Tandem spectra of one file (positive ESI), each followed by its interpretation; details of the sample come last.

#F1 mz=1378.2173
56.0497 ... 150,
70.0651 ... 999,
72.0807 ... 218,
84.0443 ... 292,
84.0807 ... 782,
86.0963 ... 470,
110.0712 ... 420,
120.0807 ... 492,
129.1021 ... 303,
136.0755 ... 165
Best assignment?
By mass alone: 136.0755 C8H10NO+, 129.1021 C6H13N2O+, 120.0807 C8H10N+, 110.0712 C5H8N3+, 86.0963 C5H12N+, 84.0807 C5H10N+, 84.0443 C4H6NO+, 72.0807 C4H10N+, 70.0651 C4H8N+, 56.0497 C3H6N+. Possible markers: 136.0755 (tyrosine immonium), 120.0807 (phenylalanine immonium), 110.0712 (histidine immonium). No formula scored well. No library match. RT 4.9 min.

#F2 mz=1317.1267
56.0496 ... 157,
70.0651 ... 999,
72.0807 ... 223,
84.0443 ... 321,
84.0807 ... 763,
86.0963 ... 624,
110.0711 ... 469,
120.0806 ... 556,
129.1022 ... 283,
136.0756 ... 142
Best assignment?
By mass alone: 136.0756 C8H10NO+, 129.1022 C6H13N2O+, 120.0806 C8H10N+, 110.0711 C5H8N3+, 86.0963 C5H12N+, 84.0807 C5H10N+, 84.0443 C4H6NO+, 72.0807 C4H10N+, 70.0651 C4H8N+, 56.0496 C3H6N+. Possible markers: 120.0806 (phenylalanine immonium), 110.0711 (histidine immonium), 86.0963 (leucine or isoleucine immonium). No formula scored well. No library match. RT 4.8 min.

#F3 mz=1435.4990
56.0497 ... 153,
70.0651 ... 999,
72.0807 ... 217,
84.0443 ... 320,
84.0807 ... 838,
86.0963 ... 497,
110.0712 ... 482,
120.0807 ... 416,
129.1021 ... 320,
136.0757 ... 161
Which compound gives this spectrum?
By mass alone: 136.0757 C8H10NO+, 129.1021 C6H13N2O+, 120.0807 C8H10N+, 110.0712 C5H8N3+, 86.0963 C5H12N+, 84.0807 C5H10N+, 84.0443 C4H6NO+, 72.0807 C4H10N+, 70.0651 C4H8N+, 56.0497 C3H6N+. Possible markers: 136.0757 (tyrosine immonium), 120.0807 (phenylalanine immonium), 110.0712 (histidine immonium). No formula scored well. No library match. RT 4.8 min.

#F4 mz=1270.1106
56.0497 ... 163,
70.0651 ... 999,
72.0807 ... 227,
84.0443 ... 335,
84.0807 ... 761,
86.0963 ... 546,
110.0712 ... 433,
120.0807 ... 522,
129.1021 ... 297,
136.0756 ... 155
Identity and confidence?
By mass alone: 136.0756 C8H10NO+, 129.1021 C6H13N2O+, 120.0807 C8H10N+, 110.0712 C5H8N3+, 86.0963 C5H12N+, 84.0807 C5H10N+, 84.0443 C4H6NO+, 72.0807 C4H10N+, 70.0651 C4H8N+, 56.0497 C3H6N+. Possible markers: 136.0756 (tyrosine immonium), 120.0807 (phenylalanine immonium), 110.0712 (histidine immonium). No formula scored well. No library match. RT 4.8 min.

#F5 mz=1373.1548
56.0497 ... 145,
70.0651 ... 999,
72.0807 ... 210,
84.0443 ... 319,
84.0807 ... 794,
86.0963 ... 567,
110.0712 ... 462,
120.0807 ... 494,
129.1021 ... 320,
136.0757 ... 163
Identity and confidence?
By mass alone: 136.0757 C8H10NO+, 129.1021 C6H13N2O+, 120.0807 C8H10N+, 110.0712 C5H8N3+, 86.0963 C5H12N+, 84.0807 C5H10N+, 84.0443 C4H6NO+, 72.0807 C4H10N+, 70.0651 C4H8N+, 56.0497 C3H6N+. Possible markers: 136.0757 (tyrosine immonium), 120.0807 (phenylalanine immonium), 110.0712 (histidine immonium). No formula scored well. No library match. RT 4.8 min.

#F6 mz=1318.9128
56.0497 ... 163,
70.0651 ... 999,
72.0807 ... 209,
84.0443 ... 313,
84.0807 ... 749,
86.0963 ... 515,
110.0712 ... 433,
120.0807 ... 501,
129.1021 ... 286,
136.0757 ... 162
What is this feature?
By mass alone: 136.0757 C8H10NO+, 129.1021 C6H13N2O+, 120.0807 C8H10N+, 110.0712 C5H8N3+, 86.0963 C5H12N+, 84.0807 C5H10N+, 84.0443 C4H6NO+, 72.0807 C4H10N+, 70.0651 C4H8N+, 56.0497 C3H6N+. Possible markers: 136.0757 (tyrosine immonium), 120.0807 (phenylalanine immonium), 110.0712 (histidine immonium). No formula scored well. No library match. RT 4.8 min.

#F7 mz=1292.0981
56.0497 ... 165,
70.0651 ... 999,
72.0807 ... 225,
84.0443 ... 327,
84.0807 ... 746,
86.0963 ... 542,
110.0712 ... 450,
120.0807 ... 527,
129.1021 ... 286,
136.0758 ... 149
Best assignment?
By mass alone: 136.0758 C8H10NO+, 129.1021 C6H13N2O+, 120.0807 C8H10N+, 110.0712 C5H8N3+, 86.0963 C5H12N+, 84.0807 C5H10N+, 84.0443 C4H6NO+, 72.0807 C4H10N+, 70.0651 C4H8N+, 56.0497 C3H6N+. Possible markers: 120.0807 (phenylalanine immonium), 110.0712 (histidine immonium), 86.0963 (leucine or isoleucine immonium). No formula scored well. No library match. RT 4.9 min.

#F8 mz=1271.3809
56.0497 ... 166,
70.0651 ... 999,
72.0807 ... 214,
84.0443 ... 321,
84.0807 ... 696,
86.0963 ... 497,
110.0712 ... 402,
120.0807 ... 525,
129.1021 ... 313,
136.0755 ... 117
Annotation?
By mass alone: 136.0755 C8H10NO+, 129.1021 C6H13N2O+, 120.0807 C8H10N+, 110.0712 C5H8N3+, 86.0963 C5H12N+, 84.0807 C5H10N+, 84.0443 C4H6NO+, 72.0807 C4H10N+, 70.0651 C4H8N+, 56.0497 C3H6N+. Possible markers: 120.0807 (phenylalanine immonium), 110.0712 (histidine immonium), 86.0963 (leucine or isoleucine immonium). No formula scored well. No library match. RT 4.9 min.

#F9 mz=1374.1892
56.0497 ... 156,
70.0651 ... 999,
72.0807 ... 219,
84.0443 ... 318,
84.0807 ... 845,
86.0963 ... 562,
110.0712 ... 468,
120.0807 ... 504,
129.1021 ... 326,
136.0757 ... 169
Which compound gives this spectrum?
By mass alone: 136.0757 C8H10NO+, 129.1021 C6H13N2O+, 120.0807 C8H10N+, 110.0712 C5H8N3+, 86.0963 C5H12N+, 84.0807 C5H10N+, 84.0443 C4H6NO+, 72.0807 C4H10N+, 70.0651 C4H8N+, 56.0497 C3H6N+. Possible markers: 136.0757 (tyrosine immonium), 120.0807 (phenylalanine immonium), 110.0712 (histidine immonium). No formula scored well. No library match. RT 4.9 min.

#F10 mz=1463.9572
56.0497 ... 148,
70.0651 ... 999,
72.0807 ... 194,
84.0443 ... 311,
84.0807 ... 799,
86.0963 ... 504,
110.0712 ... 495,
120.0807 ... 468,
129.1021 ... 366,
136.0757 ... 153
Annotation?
By mass alone: 136.0757 C8H10NO+, 129.1021 C6H13N2O+, 120.0807 C8H10N+, 110.0712 C5H8N3+, 86.0963 C5H12N+, 84.0807 C5H10N+, 84.0443 C4H6NO+, 72.0807 C4H10N+, 70.0651 C4H8N+, 56.0497 C3H6N+. Possible markers: 136.0757 (tyrosine immonium), 120.0807 (phenylalanine immonium), 110.0712 (histidine immonium). No formula scored well. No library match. RT 4.9 min.

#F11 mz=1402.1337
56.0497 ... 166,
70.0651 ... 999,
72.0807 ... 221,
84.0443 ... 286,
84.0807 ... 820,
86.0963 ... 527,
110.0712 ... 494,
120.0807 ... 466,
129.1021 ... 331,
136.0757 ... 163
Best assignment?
By mass alone: 136.0757 C8H10NO+, 129.1021 C6H13N2O+, 120.0807 C8H10N+, 110.0712 C5H8N3+, 86.0963 C5H12N+, 84.0807 C5H10N+, 84.0443 C4H6NO+, 72.0807 C4H10N+, 70.0651 C4H8N+, 56.0497 C3H6N+. Possible markers: 136.0757 (tyrosine immonium), 120.0807 (phenylalanine immonium), 110.0712 (histidine immonium). No formula scored well. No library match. RT 4.8 min.

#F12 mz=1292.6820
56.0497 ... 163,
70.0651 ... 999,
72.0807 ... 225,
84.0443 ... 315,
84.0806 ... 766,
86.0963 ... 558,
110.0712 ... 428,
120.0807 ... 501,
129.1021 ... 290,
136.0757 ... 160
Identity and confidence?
By mass alone: 136.0757 C8H10NO+, 129.1021 C6H13N2O+, 120.0807 C8H10N+, 110.0712 C5H8N3+, 86.0963 C5H12N+, 84.0806 C5H10N+, 84.0443 C4H6NO+, 72.0807 C4H10N+, 70.0651 C4H8N+, 56.0497 C3H6N+. Possible markers: 136.0757 (tyrosine immonium), 120.0807 (phenylalanine immonium), 110.0712 (histidine immonium). No formula scored well. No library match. RT 4.8 min.

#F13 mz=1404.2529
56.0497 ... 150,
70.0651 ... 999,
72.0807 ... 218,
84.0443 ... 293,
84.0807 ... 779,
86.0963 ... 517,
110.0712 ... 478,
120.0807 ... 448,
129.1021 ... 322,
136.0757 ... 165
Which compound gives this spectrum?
By mass alone: 136.0757 C8H10NO+, 129.1021 C6H13N2O+, 120.0807 C8H10N+, 110.0712 C5H8N3+, 86.0963 C5H12N+, 84.0807 C5H10N+, 84.0443 C4H6NO+, 72.0807 C4H10N+, 70.0651 C4H8N+, 56.0497 C3H6N+. Possible markers: 136.0757 (tyrosine immonium), 120.0807 (phenylalanine immonium), 110.0712 (histidine immonium). No formula scored well. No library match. RT 4.9 min.

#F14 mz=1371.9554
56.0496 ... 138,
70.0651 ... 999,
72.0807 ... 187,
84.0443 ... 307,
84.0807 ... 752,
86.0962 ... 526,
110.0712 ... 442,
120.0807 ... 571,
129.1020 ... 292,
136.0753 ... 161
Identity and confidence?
By mass alone: 136.0753 C8H10NO+, 129.1020 C6H13N2O+, 120.0807 C8H10N+, 110.0712 C5H8N3+, 86.0962 C5H12N+, 84.0807 C5H10N+, 84.0443 C4H6NO+, 72.0807 C4H10N+, 70.0651 C4H8N+, 56.0496 C3H6N+. Possible markers: 136.0753 (tyrosine immonium), 120.0807 (phenylalanine immonium), 110.0712 (histidine immonium). No formula scored well. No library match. RT 4.9 min.

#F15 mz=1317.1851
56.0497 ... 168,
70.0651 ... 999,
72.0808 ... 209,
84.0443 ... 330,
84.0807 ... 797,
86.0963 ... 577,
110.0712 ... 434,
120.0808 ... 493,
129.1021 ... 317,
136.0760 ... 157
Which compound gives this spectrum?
By mass alone: 136.0760 C8H10NO+, 129.1021 C6H13N2O+, 120.0808 C8H10N+, 110.0712 C5H8N3+, 86.0963 C5H12N+, 84.0807 C5H10N+, 84.0443 C4H6NO+, 72.0808 C4H10N+, 70.0651 C4H8N+, 56.0497 C3H6N+. Possible markers: 136.0760 (tyrosine immonium), 120.0808 (phenylalanine immonium), 110.0712 (histidine immonium). No formula scored well. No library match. RT 4.8 min.

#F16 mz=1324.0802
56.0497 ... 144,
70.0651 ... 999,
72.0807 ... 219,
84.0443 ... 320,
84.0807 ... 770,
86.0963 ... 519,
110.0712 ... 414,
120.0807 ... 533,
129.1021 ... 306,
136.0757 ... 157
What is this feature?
By mass alone: 136.0757 C8H10NO+, 129.1021 C6H13N2O+, 120.0807 C8H10N+, 110.0712 C5H8N3+, 86.0963 C5H12N+, 84.0807 C5H10N+, 84.0443 C4H6NO+, 72.0807 C4H10N+, 70.0651 C4H8N+, 56.0497 C3H6N+. Possible markers: 136.0757 (tyrosine immonium), 120.0807 (phenylalanine immonium), 110.0712 (histidine immonium). No formula scored well. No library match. RT 4.9 min.

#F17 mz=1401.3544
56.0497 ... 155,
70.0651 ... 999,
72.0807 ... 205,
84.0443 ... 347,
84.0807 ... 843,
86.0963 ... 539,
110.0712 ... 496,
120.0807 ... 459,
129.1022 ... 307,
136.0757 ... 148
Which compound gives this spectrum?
By mass alone: 136.0757 C8H10NO+, 129.1022 C6H13N2O+, 120.0807 C8H10N+, 110.0712 C5H8N3+, 86.0963 C5H12N+, 84.0807 C5H10N+, 84.0443 C4H6NO+, 72.0807 C4H10N+, 70.0651 C4H8N+, 56.0497 C3H6N+. Possible markers: 120.0807 (phenylalanine immonium), 110.0712 (histidine immonium), 86.0963 (leucine or isoleucine immonium). No formula scored well. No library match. RT 4.8 min.

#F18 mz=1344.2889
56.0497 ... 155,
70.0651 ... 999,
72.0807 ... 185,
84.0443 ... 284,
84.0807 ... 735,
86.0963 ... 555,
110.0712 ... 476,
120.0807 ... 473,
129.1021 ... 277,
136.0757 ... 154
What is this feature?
By mass alone: 136.0757 C8H10NO+, 129.1021 C6H13N2O+, 120.0807 C8H10N+, 110.0712 C5H8N3+, 86.0963 C5H12N+, 84.0807 C5H10N+, 84.0443 C4H6NO+, 72.0807 C4H10N+, 70.0651 C4H8N+, 56.0497 C3H6N+. Possible markers: 136.0757 (tyrosine immonium), 120.0807 (phenylalanine immonium), 110.0712 (histidine immonium). No formula scored well. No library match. RT 4.8 min.

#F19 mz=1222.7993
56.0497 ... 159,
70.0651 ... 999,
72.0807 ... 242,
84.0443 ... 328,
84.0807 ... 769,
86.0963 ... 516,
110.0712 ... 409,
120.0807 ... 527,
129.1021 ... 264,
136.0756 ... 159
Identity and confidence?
By mass alone: 136.0756 C8H10NO+, 129.1021 C6H13N2O+, 120.0807 C8H10N+, 110.0712 C5H8N3+, 86.0963 C5H12N+, 84.0807 C5H10N+, 84.0443 C4H6NO+, 72.0807 C4H10N+, 70.0651 C4H8N+, 56.0497 C3H6N+. Possible markers: 136.0756 (tyrosine immonium), 120.0807 (phenylalanine immonium), 110.0712 (histidine immonium). No formula scored well. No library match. RT 4.9 min.

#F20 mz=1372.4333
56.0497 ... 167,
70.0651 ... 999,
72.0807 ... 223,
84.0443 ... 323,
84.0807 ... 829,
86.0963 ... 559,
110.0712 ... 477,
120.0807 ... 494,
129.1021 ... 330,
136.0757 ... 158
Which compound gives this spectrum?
By mass alone: 136.0757 C8H10NO+, 129.1021 C6H13N2O+, 120.0807 C8H10N+, 110.0712 C5H8N3+, 86.0963 C5H12N+, 84.0807 C5H10N+, 84.0443 C4H6NO+, 72.0807 C4H10N+, 70.0651 C4H8N+, 56.0497 C3H6N+. Possible markers: 136.0757 (tyrosine immonium), 120.0807 (phenylalanine immonium), 110.0712 (histidine immonium). No formula scored well. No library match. RT 4.9 min.

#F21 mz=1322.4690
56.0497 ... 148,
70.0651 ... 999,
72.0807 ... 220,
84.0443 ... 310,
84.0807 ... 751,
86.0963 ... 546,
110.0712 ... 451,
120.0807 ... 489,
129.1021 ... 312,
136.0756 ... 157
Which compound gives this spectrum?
By mass alone: 136.0756 C8H10NO+, 129.1021 C6H13N2O+, 120.0807 C8H10N+, 110.0712 C5H8N3+, 86.0963 C5H12N+, 84.0807 C5H10N+, 84.0443 C4H6NO+, 72.0807 C4H10N+, 70.0651 C4H8N+, 56.0497 C3H6N+. Possible markers: 136.0756 (tyrosine immonium), 120.0807 (phenylalanine immonium), 110.0712 (histidine immonium). No formula scored well. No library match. RT 4.9 min.

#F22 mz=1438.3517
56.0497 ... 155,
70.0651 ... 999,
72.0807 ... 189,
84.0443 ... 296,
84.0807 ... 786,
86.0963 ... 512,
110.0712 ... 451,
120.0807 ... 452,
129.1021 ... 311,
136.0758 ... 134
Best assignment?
By mass alone: 136.0758 C8H10NO+, 129.1021 C6H13N2O+, 120.0807 C8H10N+, 110.0712 C5H8N3+, 86.0963 C5H12N+, 84.0807 C5H10N+, 84.0443 C4H6NO+, 72.0807 C4H10N+, 70.0651 C4H8N+, 56.0497 C3H6N+. Possible markers: 120.0807 (phenylalanine immonium), 110.0712 (histidine immonium), 86.0963 (leucine or isoleucine immonium). No formula scored well. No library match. RT 4.8 min.

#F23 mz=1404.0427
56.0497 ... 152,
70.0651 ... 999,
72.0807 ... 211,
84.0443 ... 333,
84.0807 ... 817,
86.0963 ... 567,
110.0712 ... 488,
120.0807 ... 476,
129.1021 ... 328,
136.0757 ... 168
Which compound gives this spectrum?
By mass alone: 136.0757 C8H10NO+, 129.1021 C6H13N2O+, 120.0807 C8H10N+, 110.0712 C5H8N3+, 86.0963 C5H12N+, 84.0807 C5H10N+, 84.0443 C4H6NO+, 72.0807 C4H10N+, 70.0651 C4H8N+, 56.0497 C3H6N+. Possible markers: 136.0757 (tyrosine immonium), 120.0807 (phenylalanine immonium), 110.0712 (histidine immonium). No formula scored well. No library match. RT 4.8 min.

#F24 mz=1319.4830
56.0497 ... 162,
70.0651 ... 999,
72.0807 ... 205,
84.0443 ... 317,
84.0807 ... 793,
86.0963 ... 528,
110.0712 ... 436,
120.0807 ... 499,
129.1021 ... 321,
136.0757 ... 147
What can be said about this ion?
By mass alone: 136.0757 C8H10NO+, 129.1021 C6H13N2O+, 120.0807 C8H10N+, 110.0712 C5H8N3+, 86.0963 C5H12N+, 84.0807 C5H10N+, 84.0443 C4H6NO+, 72.0807 C4H10N+, 70.0651 C4H8N+, 56.0497 C3H6N+. Possible markers: 120.0807 (phenylalanine immonium), 110.0712 (histidine immonium), 86.0963 (leucine or isoleucine immonium). No formula scored well. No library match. RT 4.8 min.

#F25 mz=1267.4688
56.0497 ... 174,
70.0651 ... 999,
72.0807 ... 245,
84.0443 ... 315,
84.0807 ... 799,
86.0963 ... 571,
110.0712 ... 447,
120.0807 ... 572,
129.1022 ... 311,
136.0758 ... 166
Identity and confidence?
By mass alone: 136.0758 C8H10NO+, 129.1022 C6H13N2O+, 120.0807 C8H10N+, 110.0712 C5H8N3+, 86.0963 C5H12N+, 84.0807 C5H10N+, 84.0443 C4H6NO+, 72.0807 C4H10N+, 70.0651 C4H8N+, 56.0497 C3H6N+. Possible markers: 136.0758 (tyrosine immonium), 120.0807 (phenylalanine immonium), 110.0712 (histidine immonium). No formula scored well. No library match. RT 4.9 min.

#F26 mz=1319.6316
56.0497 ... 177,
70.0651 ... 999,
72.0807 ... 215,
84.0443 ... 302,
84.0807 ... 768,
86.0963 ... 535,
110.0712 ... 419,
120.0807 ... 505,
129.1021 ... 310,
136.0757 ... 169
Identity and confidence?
By mass alone: 136.0757 C8H10NO+, 129.1021 C6H13N2O+, 120.0807 C8H10N+, 110.0712 C5H8N3+, 86.0963 C5H12N+, 84.0807 C5H10N+, 84.0443 C4H6NO+, 72.0807 C4H10N+, 70.0651 C4H8N+, 56.0497 C3H6N+. Possible markers: 136.0757 (tyrosine immonium), 120.0807 (phenylalanine immonium), 110.0712 (histidine immonium). No formula scored well. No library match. RT 4.8 min.

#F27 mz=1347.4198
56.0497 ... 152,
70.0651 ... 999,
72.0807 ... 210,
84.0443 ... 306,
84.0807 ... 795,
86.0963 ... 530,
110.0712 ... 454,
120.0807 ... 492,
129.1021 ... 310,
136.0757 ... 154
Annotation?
By mass alone: 136.0757 C8H10NO+, 129.1021 C6H13N2O+, 120.0807 C8H10N+, 110.0712 C5H8N3+, 86.0963 C5H12N+, 84.0807 C5H10N+, 84.0443 C4H6NO+, 72.0807 C4H10N+, 70.0651 C4H8N+, 56.0497 C3H6N+. Possible markers: 136.0757 (tyrosine immonium), 120.0807 (phenylalanine immonium), 110.0712 (histidine immonium). No formula scored well. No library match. RT 4.9 min.

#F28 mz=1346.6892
56.0497 ... 161 "C3H6N+",
70.0651 ... 999 "C4H8N+",
72.0807 ... 210 "C4H10N+",
84.0443 ... 279 "C4H6NO+",
84.0807 ... 759 "C5H10N+",
86.0963 ... 513 "C5H12N+",
110.0712 ... 439 "C5H8N3+",
120.0807 ... 479 "C8H10N+",
129.1021 ... 301 "C6H13N2O+",
136.0757 ... 168 "C8H10NO+"
Identity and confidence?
Ion formula probably C60H96N15O20+. This ion alone may not settle the call. (p = 0.51). RT 4.9 min.

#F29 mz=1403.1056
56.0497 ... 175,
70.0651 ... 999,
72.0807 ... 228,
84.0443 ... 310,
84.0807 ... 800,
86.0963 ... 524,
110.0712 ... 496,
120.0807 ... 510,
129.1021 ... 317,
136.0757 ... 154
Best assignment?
By mass alone: 136.0757 C8H10NO+, 129.1021 C6H13N2O+, 120.0807 C8H10N+, 110.0712 C5H8N3+, 86.0963 C5H12N+, 84.0807 C5H10N+, 84.0443 C4H6NO+, 72.0807 C4H10N+, 70.0651 C4H8N+, 56.0497 C3H6N+. Possible markers: 136.0757 (tyrosine immonium), 120.0807 (phenylalanine immonium), 110.0712 (histidine immonium). No formula scored well. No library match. RT 4.9 min.

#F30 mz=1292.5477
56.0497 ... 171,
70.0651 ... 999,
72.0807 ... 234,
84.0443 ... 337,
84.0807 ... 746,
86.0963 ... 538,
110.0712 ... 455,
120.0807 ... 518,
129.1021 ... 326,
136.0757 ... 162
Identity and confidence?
By mass alone: 136.0757 C8H10NO+, 129.1021 C6H13N2O+, 120.0807 C8H10N+, 110.0712 C5H8N3+, 86.0963 C5H12N+, 84.0807 C5H10N+, 84.0443 C4H6NO+, 72.0807 C4H10N+, 70.0651 C4H8N+, 56.0497 C3H6N+. Possible markers: 136.0757 (tyrosine immonium), 120.0807 (phenylalanine immonium), 110.0712 (histidine immonium). No formula scored well. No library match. RT 4.9 min.

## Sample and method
Species: Mus musculus
MS platform: Q Exactive
Extract: 70% methanol
Genotype: wild type
Material: blood serum
Data set: BAAT knockout mouse metabolome
Keywords: Mouse, bile acid, BAAT
